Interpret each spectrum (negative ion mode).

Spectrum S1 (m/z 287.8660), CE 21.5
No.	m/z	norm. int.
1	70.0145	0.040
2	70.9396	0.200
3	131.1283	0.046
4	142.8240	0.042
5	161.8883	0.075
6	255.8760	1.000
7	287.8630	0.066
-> Likely inorganic or metal-containing ion. Retention 26.8 min.

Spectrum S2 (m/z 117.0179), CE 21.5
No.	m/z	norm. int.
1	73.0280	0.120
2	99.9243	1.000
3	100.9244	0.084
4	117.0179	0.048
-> Likely inorganic or metal-containing ion. The spectrum may be mixed. Retention 26.8 min.

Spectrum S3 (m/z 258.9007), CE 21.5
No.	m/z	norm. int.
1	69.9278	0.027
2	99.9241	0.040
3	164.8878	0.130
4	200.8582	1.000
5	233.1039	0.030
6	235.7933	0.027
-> Likely inorganic or metal-containing ion. This scan alone may not settle the call. Retention 26.8 min.

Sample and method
Organism or sample type: Solanum lycopersicum
Mass spectrometer: Thermo Q Exactive Plus Orbitrap
Method: C30 reversed phase, negative mode
Material: roots
Strain: Moneymaker
Extract: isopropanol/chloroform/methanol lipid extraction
Treatment: hypoxia (48 h waterlogging)
Run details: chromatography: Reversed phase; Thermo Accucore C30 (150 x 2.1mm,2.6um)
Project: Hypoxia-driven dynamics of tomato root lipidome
